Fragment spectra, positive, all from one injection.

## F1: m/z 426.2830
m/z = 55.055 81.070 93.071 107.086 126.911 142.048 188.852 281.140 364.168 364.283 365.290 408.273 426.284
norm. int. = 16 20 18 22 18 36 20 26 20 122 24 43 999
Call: Ion formula probably C21H41NNaO6+. Confidence 0.77. Retention time: 17.3 min.
Annotated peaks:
  55.055 = C4H7+
  81.070 = C6H9+
  93.071 = C7H9+
  107.086 = C8H11+
  142.048 = C4H9NNaO3+
  364.283 = C20H39NNaO3+ (CH2O3 lost)
  408.273 = C21H39NNaO5+ (H2O lost)
  426.284 = C21H41NNaO6+ (precursor)

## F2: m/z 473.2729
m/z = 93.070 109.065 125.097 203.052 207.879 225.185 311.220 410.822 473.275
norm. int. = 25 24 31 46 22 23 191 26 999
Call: C22H42NaO9+; most likely C22H42O9 as [M+Na]+. No structure assigned. This scan alone may not settle the call. Confidence 0.93. Retention time: 16.9 min.
Annotated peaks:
  93.070 = C7H9+
  109.065 = C7H9O+
  125.097 = C8H13O+
  225.185 = C14H25O2+
  311.220 = C16H32NaO4+
  473.275 = C22H42NaO9+ (precursor)

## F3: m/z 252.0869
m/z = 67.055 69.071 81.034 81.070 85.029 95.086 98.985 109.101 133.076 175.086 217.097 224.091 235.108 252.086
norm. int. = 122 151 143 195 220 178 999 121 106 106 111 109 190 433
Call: Ion formula probably C12H14NO5+. The call may need more than this one scan. Retention time: 17.4 min.

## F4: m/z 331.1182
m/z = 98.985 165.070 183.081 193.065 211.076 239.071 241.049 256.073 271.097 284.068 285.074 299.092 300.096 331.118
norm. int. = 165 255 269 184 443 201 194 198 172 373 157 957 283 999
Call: C18H19O6+; most likely C18H18O6 as [M+H]+. No structure assigned. Confidence 0.82. Retention time: 16.8 min.
Annotated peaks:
  165.070 = C13H9+
  183.081 = C13H11O+
  193.065 = C14H9O+
  211.076 = C14H11O2+
  239.071 = C15H11O3+ (C3H8O3 lost)
  256.073 = C15H12O4+•
  271.097 = C16H15O4+ (C2H4O2 lost)
  299.092 = C17H15O5+ (CH4O lost)
  331.118 = C18H19O6+ (precursor)

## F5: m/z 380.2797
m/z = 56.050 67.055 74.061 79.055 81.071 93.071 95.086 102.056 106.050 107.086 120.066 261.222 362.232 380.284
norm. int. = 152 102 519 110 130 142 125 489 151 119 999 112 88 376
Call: C22H38NO4+; most likely C22H37NO4 as [M+H]+. No structure assigned. Class: Carboxylic acids and derivatives. Confidence 0.95. Retention time: 17.1 min.
Annotated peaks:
  56.050 = C3H6N+
  67.055 = C5H7+
  74.061 = C3H8NO+
  79.055 = C6H7+
  81.071 = C6H9+
  93.071 = C7H9+
  95.086 = C7H11+
  102.056 = C4H8NO2+
  106.050 = C3H8NO3+
  107.086 = C8H11+
  120.066 = C4H10NO3+
  261.222 = C18H29O+
  380.284 = C22H38NO4+ (precursor)

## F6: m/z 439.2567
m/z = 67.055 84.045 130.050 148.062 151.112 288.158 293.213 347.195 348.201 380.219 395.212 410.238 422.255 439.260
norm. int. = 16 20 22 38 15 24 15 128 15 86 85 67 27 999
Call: By mass alone: 151.112 C10H15O+, 130.050 C5H8NO3+. Retention time: 17.2 min.

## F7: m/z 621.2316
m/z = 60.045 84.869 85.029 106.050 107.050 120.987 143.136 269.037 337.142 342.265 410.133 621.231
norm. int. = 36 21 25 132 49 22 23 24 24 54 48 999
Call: By mass alone: 107.050 C7H7O+, 106.050 C3H8NO3+, 85.029 C4H5O2+. Retention time: 16.9 min.

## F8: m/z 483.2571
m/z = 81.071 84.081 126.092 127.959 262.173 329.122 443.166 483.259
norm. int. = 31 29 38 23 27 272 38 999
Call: By mass alone: 126.092 C7H12NO+, 84.081 C5H10N+, 81.071 C6H9+. Retention time: 16.9 min.

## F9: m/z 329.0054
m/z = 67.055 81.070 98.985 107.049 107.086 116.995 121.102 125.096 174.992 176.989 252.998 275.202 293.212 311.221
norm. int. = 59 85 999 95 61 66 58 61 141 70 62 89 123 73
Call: Ion formula probably C9H19Cl3O4P+. The selected precursor is its M+2 isotope peak. Retention time: 17.3 min.

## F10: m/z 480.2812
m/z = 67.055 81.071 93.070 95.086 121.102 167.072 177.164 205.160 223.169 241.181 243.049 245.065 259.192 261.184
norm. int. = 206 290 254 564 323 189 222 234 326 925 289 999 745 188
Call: Ion formula probably C22H42NO10+. Confidence 0.61. Retention time: 16.7 min.
Annotated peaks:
  67.055 = C5H7+
  81.071 = C6H9+
  93.070 = C7H9+
  95.086 = C7H11+
  121.102 = C9H13+
  167.072 = C9H11O3+
  177.164 = C13H21+
  205.160 = C14H21O+
  223.169 = C14H23O2+
  241.181 = C14H25O3+
  259.192 = C14H27O4+

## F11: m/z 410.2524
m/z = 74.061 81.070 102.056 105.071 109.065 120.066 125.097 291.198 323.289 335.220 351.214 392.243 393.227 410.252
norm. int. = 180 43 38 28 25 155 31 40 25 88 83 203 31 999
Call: Precursor loses NH3 to 393.227, H2O to 392.243, C2H5NO2 to 335.220. By mass alone: 125.097 C8H13O+, 120.066 C4H10NO3+, 109.065 C7H9O+, 105.071 C8H9+, 102.056 C4H8NO2+, 81.070 C6H9+, 74.061 C3H8NO+. Candidate ion formulas, none certain: C20H37NNaO6+, score 0.36. Retention time: 16.9 min.

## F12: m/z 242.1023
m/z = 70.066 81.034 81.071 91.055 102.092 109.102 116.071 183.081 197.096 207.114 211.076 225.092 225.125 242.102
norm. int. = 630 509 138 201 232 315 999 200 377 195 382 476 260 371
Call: Ion formula probably C11H16NO5+. Confidence 0.65. Retention time: 17.2 min.
Annotated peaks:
  70.066 = C4H8N+
  81.034 = C5H5O+
  81.071 = C6H9+
  91.055 = C7H7+
  102.092 = C5H12NO+
  109.102 = C8H13+
  116.071 = C5H10NO2+
  242.102 = C11H16NO5+ (precursor)

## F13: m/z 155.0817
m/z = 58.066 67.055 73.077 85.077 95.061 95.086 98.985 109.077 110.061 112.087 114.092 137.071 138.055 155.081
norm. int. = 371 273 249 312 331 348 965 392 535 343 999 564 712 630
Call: The ion is C7H11N2O2+. Confidence 0.99. Retention time: 16.9 min.
Annotated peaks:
  58.066 = C3H8N+ (C4H3NO2 lost)
  67.055 = C5H7+ (C2H4N2O2 lost)
  73.077 = C3H9N2+ (C4H2O2 lost)
  85.077 = C4H9N2+ (C3H2O2 lost)
  95.061 = C5H7N2+ (C2H4O2 lost)
  109.077 = C6H9N2+ (CH2O2 lost)
  110.061 = C6H8NO+ (CH3NO lost)
  137.071 = C7H9N2O+ (H2O lost)
  138.055 = C7H8NO2+ (NH3 lost)
  155.081 = C7H11N2O2+ (precursor)

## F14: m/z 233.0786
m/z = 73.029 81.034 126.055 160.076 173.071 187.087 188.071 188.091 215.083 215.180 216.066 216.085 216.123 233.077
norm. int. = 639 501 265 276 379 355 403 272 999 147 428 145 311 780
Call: By mass alone: 126.055 C6H8NO2+, 81.034 C5H5O+, 73.029 C3H5O2+. Retention time: 17.3 min.

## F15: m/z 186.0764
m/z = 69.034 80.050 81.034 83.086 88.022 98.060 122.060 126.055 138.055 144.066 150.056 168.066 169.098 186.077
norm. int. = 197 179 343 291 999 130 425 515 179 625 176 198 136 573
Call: The ion is C8H12NO4+. Confidence 1.00. Retention time: 17.0 min.
Structure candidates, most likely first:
  0.21 N-Acetyl-D-Mannosamine, CC(=O)NC(C=O)C(O)C(O)C(O)CO as [M+H-2H2O]+
  0.06 2-Acetamidoglucal, CC(=O)NC1=COC(CO)C(O)C1O as [M+H-H2O]+
  0.04 CC(=O)NC1C2OCC(O2)C(O)C1O as [M+H-H2O]+
  0.69 other
Annotated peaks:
  69.034 = C4H5O+
  80.050 = C5H6N+
  81.034 = C5H5O+
  83.086 = C6H11+
  98.060 = C5H8NO+ (C3H4O3 lost)
  122.060 = C7H8NO+ (CH2O2 + H2O lost)
  126.055 = C6H8NO2+ (C2H4O2 lost)
  138.055 = C7H8NO2+ (CH4O2 lost)
  144.066 = C6H10NO3+ (C2H2O lost)
  150.056 = C8H8NO2+ (2 H2O lost)
  168.066 = C8H10NO3+ (H2O lost)
  186.077 = C8H12NO4+ (precursor)

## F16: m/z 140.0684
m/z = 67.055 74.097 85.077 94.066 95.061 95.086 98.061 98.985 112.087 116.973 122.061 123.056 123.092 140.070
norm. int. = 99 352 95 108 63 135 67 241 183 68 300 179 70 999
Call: By mass alone: 98.061 C5H8NO+, 95.061 C5H7N2+. Retention time: 16.7 min.

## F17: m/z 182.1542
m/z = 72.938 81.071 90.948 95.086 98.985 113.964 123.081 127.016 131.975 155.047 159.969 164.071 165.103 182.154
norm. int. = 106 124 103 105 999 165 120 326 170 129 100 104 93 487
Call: Ion formula probably C11H20NO+. The call may need more than this one scan. Some main peaks are unassigned, so the spectrum may be mixed. Retention time: 17.2 min.

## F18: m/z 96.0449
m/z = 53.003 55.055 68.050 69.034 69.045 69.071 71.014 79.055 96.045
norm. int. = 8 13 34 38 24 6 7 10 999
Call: Ion formula probably C5H6NO+. Confidence 0.57. Retention time: 17.1 min.
Annotated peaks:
  53.003 = C3HO+ (C2H5N lost)
  68.050 = C4H6N+ (CO lost)
  69.034 = C4H5O+ (HCN lost)
  96.045 = C5H6NO+ (precursor)

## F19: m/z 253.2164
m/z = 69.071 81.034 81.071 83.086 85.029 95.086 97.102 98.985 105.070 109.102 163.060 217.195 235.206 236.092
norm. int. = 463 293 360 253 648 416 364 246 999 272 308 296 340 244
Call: Precursor loses H2O to 235.206, 2 H2O to 217.195. By mass alone: 109.102 C8H13+, 95.086 C7H11+, 85.029 C4H5O2+, 83.086 C6H11+, 81.071 C6H9+, 81.034 C5H5O+. Retention time: 16.8 min.

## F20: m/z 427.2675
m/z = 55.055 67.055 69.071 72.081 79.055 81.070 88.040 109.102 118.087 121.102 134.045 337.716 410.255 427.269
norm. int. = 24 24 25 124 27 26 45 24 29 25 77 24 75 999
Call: By mass alone: 121.102 C9H13+, 118.087 C5H12NO2+, 109.102 C8H13+, 88.040 C3H6NO2+, 81.070 C6H9+, 79.055 C6H7+, 72.081 C4H10N+, 69.071 C5H9+, 67.055 C5H7+. Retention time: 16.6 min.

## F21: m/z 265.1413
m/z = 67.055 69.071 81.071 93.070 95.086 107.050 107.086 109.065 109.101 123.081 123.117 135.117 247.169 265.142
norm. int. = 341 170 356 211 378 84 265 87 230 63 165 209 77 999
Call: C13H22NaO4+; most likely C13H22O4 as [M+Na]+. No structure assigned. Confidence 0.76. Retention time: 16.7 min.
Annotated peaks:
  67.055 = C5H7+
  69.071 = C5H9+
  81.071 = C6H9+
  93.070 = C7H9+
  95.086 = C7H11+
  107.050 = C7H7O+
  107.086 = C8H11+
  109.065 = C7H9O+
  109.101 = C8H13+
  123.081 = C8H11O+
  123.117 = C9H15+
  135.117 = C10H15+
  265.142 = C13H22NaO4+ (precursor)

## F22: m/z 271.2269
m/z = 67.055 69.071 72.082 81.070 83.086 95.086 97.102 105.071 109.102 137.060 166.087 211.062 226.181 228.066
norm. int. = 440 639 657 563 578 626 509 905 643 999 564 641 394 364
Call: C16H31O3+; most likely C16H30O3 as [M+H]+. No structure assigned. Confidence 0.74. Retention time: 16.8 min.
Annotated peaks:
  67.055 = C5H7+
  69.071 = C5H9+
  81.070 = C6H9+
  83.086 = C6H11+
  95.086 = C7H11+
  97.102 = C7H13+
  105.071 = C8H9+
  109.102 = C8H13+

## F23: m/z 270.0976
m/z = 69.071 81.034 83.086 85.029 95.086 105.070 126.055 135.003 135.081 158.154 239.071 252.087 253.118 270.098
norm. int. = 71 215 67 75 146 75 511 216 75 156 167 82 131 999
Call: C12H16NO6+; most likely C12H15NO6 as [M+H]+. No structure assigned. Confidence 0.77. Retention time: 17.0 min.
Annotated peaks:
  69.071 = C5H9+
  81.034 = C5H5O+
  83.086 = C6H11+
  85.029 = C4H5O2+
  95.086 = C7H11+
  105.070 = C8H9+
  126.055 = C6H8NO2+
  135.081 = C9H11O+
  252.087 = C12H14NO5+ (H2O lost)
  270.098 = C12H16NO6+ (precursor)

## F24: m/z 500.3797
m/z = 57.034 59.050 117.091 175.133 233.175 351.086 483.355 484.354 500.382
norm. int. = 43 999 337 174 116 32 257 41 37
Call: [M+NH4]+ of C24H50O9, probably PPG (8), CC(O)COC(C)COC(C)COC(C)COC(C)COC(C)COC(C)COC(C)CO. Class: Organooxygen compounds. Confidence 0.70. Retention time: 17.3 min.
Structure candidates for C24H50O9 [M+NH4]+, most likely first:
  0.70 PPG (8), CC(O)COC(C)COC(C)COC(C)COC(C)COC(C)COC(C)COC(C)CO
  0.06 CC(O)COC(C)COC(C)COC(C)COCC(C)OCC(C)OCC(C)OCC(C)O
  0.24 other
Annotated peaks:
  57.034 = C3H5O+
  59.050 = C3H7O+
  117.091 = C6H13O2+
  175.133 = C9H19O3+
  483.355 = C24H51O9+ (NH3 lost)
  500.382 = C24H54NO9+ (precursor)

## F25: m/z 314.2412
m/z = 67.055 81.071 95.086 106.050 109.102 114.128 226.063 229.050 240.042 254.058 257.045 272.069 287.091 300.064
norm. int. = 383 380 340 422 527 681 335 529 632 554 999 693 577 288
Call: By mass alone: 114.128 C7H16N+, 109.102 C8H13+, 106.050 C3H8NO3+, 81.071 C6H9+, 67.055 C5H7+. Retention time: 16.8 min.

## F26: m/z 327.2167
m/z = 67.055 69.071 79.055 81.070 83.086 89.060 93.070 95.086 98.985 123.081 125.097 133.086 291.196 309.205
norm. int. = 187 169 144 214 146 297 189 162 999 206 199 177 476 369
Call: C18H31O5+; most likely C18H30O5 as [M+H]+. No structure assigned. Confidence 0.73. Retention time: 17.2 min.
Annotated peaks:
  67.055 = C5H7+
  69.071 = C5H9+
  79.055 = C6H7+
  81.070 = C6H9+
  83.086 = C6H11+
  93.070 = C7H9+
  95.086 = C7H11+
  123.081 = C8H11O+
  125.097 = C8H13O+
  291.196 = C18H27O3+ (2 H2O lost)

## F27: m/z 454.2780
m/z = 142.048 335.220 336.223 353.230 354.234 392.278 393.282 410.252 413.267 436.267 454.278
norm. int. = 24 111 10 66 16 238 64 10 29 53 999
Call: C22H41NNaO7+; most likely C22H41NO7 as [M+Na]+. No structure assigned. Retention time: 16.7 min.

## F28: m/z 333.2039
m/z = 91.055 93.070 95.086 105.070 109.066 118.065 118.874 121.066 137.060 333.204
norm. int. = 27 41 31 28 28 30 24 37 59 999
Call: Ion formula probably C18H30NaO4+. This scan alone may not settle the call. Confidence 0.72. Retention time: 17.0 min.
Annotated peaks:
  91.055 = C7H7+
  93.070 = C7H9+
  95.086 = C7H11+
  105.070 = C8H9+
  109.066 = C7H9O+
  121.066 = C8H9O+
  137.060 = C8H9O2+
  333.204 = C18H30NaO4+ (precursor)

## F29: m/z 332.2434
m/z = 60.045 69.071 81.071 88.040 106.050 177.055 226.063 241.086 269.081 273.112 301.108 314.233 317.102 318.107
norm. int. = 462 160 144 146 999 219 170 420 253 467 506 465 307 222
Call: C17H34NO5+; most likely C17H33NO5 as [M+H]+. No structure assigned. Retention time: 16.7 min.

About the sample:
Organism or sample type: Cyrtopodium glutiniferum
MS platform: Q Exactive Plus
Preparation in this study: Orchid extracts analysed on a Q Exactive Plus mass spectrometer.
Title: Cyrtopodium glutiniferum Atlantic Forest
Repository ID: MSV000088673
